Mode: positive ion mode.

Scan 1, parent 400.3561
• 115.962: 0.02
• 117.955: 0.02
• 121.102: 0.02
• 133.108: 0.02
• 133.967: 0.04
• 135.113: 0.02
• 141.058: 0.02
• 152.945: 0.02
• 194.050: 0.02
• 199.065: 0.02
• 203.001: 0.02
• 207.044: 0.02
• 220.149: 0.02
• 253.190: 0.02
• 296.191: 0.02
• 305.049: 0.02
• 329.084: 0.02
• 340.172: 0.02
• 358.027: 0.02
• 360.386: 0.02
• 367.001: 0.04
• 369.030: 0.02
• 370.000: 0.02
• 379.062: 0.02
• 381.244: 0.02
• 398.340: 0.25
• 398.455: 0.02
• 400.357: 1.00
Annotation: The ion is C27H46NO+. A better scan would help confirm this. RT 272 s.

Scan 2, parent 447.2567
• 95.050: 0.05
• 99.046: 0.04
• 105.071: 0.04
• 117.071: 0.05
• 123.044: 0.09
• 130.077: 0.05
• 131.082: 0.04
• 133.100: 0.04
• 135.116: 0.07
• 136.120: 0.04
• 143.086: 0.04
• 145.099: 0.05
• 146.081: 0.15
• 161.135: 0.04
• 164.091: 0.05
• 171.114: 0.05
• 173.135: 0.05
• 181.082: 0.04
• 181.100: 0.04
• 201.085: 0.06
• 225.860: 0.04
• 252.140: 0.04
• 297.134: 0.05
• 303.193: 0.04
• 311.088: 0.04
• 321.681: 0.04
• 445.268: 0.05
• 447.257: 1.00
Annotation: Tentative composition C20H40NaO9+. This ion alone may not settle the call. RT 254 s.

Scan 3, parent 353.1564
• 93.070: 0.06 [C7H9+]
• 95.050: 0.04
• 100.049: 0.02
• 105.045: 0.02
• 107.084: 0.02
• 118.917: 0.02
• 123.115: 0.02
• 125.093: 0.02 [C6H14NaO+]
• 131.085: 0.02 [C10H11+]
• 132.091: 0.02
• 133.097: 0.02
• 175.113: 0.04
• 210.992: 0.02
• 211.126: 0.03
• 215.086: 0.02
• 218.103: 0.02
• 223.069: 0.02
• 233.114: 0.02 [C12H18NaO3+]
• 235.132: 0.06 [C14H19O3+]
• 293.102: 0.02
• 293.139: 0.19 [C16H21O5+]
• 294.143: 0.05
• 330.661: 0.02
• 350.023: 0.02
• 351.142: 0.02
• 351.213: 0.03
• 351.278: 0.03
• 353.157: 1.00 [C16H26NaO7+ precursor]
Annotation: Tentative composition C16H26NaO7+. RT 254 s.

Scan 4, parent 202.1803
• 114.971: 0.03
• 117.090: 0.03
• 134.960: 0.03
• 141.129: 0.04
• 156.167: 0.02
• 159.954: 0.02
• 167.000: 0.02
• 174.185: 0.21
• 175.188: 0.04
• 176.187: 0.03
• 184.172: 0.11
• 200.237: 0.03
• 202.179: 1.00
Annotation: The ion is C11H24NO2+. A better scan would help confirm this. RT 263 s.

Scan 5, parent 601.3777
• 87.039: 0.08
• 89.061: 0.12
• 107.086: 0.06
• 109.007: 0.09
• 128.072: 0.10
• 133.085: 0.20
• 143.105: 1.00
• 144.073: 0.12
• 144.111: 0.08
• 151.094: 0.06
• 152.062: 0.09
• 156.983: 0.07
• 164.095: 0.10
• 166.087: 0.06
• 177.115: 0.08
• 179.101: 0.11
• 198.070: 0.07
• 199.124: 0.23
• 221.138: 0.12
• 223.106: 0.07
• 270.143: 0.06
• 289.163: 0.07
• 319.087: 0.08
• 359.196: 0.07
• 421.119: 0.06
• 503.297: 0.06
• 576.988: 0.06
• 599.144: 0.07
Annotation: Tentative composition C28H57O13+. A better scan would help confirm this. RT 264 s.

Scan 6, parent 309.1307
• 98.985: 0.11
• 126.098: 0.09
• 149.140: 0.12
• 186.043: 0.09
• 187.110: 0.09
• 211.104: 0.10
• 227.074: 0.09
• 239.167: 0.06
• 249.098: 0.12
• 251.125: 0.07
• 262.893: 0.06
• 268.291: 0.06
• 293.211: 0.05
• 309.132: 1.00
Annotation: Tentative composition C14H22NaO6+. A better scan would help confirm this. RT 273 s.

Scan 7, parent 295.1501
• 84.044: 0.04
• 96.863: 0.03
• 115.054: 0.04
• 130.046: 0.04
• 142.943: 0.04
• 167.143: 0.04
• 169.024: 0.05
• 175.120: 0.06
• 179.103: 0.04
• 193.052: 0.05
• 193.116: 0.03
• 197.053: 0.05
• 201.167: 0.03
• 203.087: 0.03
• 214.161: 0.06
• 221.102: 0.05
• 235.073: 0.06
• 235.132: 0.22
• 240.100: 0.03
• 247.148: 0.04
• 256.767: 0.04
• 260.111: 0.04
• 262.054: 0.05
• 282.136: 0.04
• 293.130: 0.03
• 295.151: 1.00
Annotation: Tentative composition C14H24NaO5+. A better scan would help confirm this. RT 262 s.

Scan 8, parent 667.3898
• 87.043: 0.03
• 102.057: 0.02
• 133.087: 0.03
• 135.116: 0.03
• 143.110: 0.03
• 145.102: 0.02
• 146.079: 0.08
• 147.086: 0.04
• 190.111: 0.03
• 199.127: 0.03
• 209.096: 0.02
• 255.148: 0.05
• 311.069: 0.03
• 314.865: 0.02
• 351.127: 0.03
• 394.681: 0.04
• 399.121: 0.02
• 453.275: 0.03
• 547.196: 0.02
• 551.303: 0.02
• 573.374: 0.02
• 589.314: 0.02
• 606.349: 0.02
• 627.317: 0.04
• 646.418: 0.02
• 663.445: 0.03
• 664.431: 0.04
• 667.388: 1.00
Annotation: Tentative composition C30H60NaO14+. This ion alone may not settle the call. RT 265 s.

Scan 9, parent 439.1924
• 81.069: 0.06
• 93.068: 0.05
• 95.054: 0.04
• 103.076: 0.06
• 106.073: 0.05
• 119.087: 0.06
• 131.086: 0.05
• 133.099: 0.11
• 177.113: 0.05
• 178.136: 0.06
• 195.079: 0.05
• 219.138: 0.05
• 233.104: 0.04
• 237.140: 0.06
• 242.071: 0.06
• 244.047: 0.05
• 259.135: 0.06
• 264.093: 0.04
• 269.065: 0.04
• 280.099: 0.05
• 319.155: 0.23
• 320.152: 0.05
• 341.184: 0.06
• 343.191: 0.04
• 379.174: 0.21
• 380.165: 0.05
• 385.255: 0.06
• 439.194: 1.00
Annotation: The ion is C20H32NaO9+. A better scan would help confirm this. RT 275 s.

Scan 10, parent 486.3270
• 80.055: 0.06
• 84.059: 0.04
• 89.062: 0.09
• 133.087: 0.09
• 143.106: 1.00 [C8H15O2+]
• 144.109: 0.18
• 164.098: 0.04
• 179.023: 0.04
• 364.186: 0.06
• 469.303: 0.16
• 470.300: 0.06
Annotation: Tentative composition C22H48NO10+. This ion alone may not settle the call. RT 256 s.

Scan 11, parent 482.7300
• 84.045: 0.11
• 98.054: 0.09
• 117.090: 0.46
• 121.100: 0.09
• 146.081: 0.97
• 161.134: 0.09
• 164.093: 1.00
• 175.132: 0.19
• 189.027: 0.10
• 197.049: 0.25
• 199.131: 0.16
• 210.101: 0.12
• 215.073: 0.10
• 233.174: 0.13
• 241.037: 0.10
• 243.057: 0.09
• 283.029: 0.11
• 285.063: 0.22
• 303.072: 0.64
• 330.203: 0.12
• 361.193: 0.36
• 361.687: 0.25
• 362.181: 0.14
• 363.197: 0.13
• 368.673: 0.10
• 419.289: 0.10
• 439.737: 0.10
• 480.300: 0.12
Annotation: Low-mass fragments fit 146.081 C6H12NO3+, 121.100 C9H13+, 84.045 C4H6NO+. Formula: undetermined. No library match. RT 266 s.

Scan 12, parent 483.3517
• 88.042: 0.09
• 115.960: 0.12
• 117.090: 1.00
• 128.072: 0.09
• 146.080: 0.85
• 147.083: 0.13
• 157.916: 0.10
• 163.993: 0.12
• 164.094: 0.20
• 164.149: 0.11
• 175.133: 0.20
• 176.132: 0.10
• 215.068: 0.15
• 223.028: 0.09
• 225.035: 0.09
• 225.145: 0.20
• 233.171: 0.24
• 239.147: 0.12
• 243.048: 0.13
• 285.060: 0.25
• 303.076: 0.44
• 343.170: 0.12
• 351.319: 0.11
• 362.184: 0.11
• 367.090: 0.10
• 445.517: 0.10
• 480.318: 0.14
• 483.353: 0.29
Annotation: The ion is C24H51O9+. A better scan would help confirm this. RT 264 s.

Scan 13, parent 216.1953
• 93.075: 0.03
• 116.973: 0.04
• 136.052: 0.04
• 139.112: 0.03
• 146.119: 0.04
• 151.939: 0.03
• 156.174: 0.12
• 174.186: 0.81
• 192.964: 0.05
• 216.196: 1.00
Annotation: The ion is C12H26NO2+. A better scan would help confirm this. RT 270 s.

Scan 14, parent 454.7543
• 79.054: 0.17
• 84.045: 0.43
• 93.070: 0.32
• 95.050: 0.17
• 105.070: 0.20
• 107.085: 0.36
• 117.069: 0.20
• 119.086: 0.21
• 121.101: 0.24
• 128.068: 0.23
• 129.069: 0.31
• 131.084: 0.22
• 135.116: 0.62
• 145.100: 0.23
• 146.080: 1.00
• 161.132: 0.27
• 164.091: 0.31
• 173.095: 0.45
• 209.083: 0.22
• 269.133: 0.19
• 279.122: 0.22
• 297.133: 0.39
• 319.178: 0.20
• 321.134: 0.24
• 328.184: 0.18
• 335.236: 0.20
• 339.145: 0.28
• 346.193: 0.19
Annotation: Low-mass fragments fit 161.132 C12H17+, 146.080 C6H12NO3+, 145.100 C11H13+, 135.116 C10H15+, 129.069 C10H9+, 121.101 C9H13+, 119.086 C9H11+, 117.069 C9H9+, 107.085 C8H11+, 105.070 C8H9+, 93.070 C7H9+, 84.045 C4H6NO+, 79.054 C6H7+. Commonly read as 84.045 (glutamate or glutamine fragment), though other structures fit. Formula: undetermined. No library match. RT 260 s.

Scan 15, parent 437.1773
• 123.005: 0.03 [C4H4NaO3+]
• 131.085: 0.03 [C10H11+]
• 132.081: 0.03
• 134.102: 0.03
• 153.056: 0.03
• 161.084: 0.05
• 161.132: 0.03 [C12H17+]
• 175.113: 0.17
• 176.106: 0.05
• 180.083: 0.03
• 207.097: 0.03
• 235.131: 0.30 [C12H20NaO3+]
• 236.139: 0.06
• 241.135: 0.03
• 300.129: 0.03
• 303.163: 0.03
• 317.133: 0.06
• 329.195: 0.03
• 366.433: 0.03
• 367.114: 0.03
• 377.157: 0.33 [C18H26NaO7+]
• 379.214: 0.03
• 379.253: 0.03
• 382.988: 0.03
• 397.438: 0.03
• 414.158: 0.04
• 429.418: 0.03
• 437.176: 1.00 [C20H30NaO9+ precursor]
Annotation: Tentative composition C20H30NaO9+. RT 256 s.

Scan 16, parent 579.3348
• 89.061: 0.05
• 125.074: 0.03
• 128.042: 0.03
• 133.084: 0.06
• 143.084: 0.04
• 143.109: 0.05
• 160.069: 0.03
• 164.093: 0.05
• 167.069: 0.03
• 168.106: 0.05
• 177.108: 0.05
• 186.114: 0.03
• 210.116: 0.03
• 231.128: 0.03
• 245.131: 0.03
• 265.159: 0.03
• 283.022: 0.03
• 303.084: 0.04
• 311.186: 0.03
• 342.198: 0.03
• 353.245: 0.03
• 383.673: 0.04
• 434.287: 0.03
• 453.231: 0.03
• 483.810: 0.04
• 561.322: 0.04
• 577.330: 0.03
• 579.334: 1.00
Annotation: The ion is C26H52NaO12+. This ion alone may not settle the call. RT 262 s.

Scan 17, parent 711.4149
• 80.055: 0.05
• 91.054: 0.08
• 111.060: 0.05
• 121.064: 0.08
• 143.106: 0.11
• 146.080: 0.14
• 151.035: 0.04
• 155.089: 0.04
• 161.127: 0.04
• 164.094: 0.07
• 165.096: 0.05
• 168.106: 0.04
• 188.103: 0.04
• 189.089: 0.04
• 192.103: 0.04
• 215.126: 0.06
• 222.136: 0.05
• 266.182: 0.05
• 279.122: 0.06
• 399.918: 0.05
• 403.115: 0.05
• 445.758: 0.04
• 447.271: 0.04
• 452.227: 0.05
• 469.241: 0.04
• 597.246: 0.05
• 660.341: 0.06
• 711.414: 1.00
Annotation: Tentative composition C32H64NaO15+. This ion alone may not settle the call. RT 266 s.

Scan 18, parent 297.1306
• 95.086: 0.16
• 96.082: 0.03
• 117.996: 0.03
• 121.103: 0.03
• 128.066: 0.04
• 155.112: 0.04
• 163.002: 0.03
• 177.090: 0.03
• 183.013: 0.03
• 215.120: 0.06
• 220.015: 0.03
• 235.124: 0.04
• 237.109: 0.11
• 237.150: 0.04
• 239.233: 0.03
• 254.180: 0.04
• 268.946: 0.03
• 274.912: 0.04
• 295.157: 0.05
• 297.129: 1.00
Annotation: The ion is C13H22NaO6+. A better scan would help confirm this. RT 258 s.

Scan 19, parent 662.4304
• 89.062: 0.09
• 132.076: 0.06
• 133.083: 0.06
• 143.106: 1.00 [C8H15O2+]
• 144.112: 0.09
• 147.062: 0.04
• 149.024: 0.06
• 155.066: 0.07
• 161.128: 0.04
• 164.090: 0.05
• 266.168: 0.05
• 276.197: 0.05
• 284.023: 0.05 [C7H10NO11+]
• 301.841: 0.06
• 309.174: 0.04
• 378.194: 0.06
• 389.192: 0.05
• 401.244: 0.06
• 405.226: 0.05
• 417.281: 0.07
• 472.803: 0.05
• 502.181: 0.05
• 558.012: 0.05
• 595.332: 0.06
• 638.311: 0.05
• 645.404: 0.11 [C30H61O14+]
• 660.907: 0.14
• 662.433: 0.49 [C30H64NO14+ precursor]
Annotation: The ion is C30H64NO14+. A better scan would help confirm this. RT 265 s.

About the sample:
Sample origin: Homo sapiens
Instrument: maXis impact HD
Preparation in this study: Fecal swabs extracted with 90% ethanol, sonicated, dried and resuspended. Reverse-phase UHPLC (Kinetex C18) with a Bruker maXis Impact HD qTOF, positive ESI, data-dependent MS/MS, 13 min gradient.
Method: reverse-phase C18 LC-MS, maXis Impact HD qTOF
Extract: 90% ethanol-water
Material: stool (fecal swab)
Data set: American Gut Phase 1 - Metabolomics
Keywords: human, stool, fecal, metabolome
Accession: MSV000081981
